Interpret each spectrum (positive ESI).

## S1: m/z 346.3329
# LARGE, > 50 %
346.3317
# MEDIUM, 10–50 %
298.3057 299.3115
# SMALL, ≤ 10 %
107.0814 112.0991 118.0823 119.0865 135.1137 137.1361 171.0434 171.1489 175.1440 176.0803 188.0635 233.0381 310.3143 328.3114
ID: Tentative composition C20H44NO3+. A better scan would help confirm this. Observed at 7.2 min.

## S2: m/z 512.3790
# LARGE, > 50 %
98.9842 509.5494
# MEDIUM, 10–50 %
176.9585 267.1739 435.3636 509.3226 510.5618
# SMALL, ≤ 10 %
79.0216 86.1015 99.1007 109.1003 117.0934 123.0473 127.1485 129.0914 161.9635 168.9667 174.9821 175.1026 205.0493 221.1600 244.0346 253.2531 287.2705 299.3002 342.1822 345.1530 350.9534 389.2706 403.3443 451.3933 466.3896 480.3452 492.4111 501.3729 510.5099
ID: By mass alone: 129.0914 C7H13O2+, 127.1485 C9H19+, 109.1003 C8H13+. Formula: undetermined. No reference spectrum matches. Observed at 8.8 min.

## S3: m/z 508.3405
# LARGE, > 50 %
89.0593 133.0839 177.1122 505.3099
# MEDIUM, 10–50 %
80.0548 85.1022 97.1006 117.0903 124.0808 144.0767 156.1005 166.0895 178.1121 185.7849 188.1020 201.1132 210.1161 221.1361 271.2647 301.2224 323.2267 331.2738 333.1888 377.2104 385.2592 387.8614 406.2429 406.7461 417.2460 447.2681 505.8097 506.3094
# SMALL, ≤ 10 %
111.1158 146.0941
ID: By mass alone: 111.1158 C8H15+, 97.1006 C7H13+, 89.0593 C4H9O2+. Formula: undetermined. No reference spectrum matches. Observed at 6.7 min.

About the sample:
Source: Homo sapiens
Mass spectrometer: maXis impact HD
Material: stool (fecal swab)
Method: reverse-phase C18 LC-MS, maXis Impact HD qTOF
Extract: 90% ethanol-water
Dataset: American Gut Phase 1 - Metabolomics
Repository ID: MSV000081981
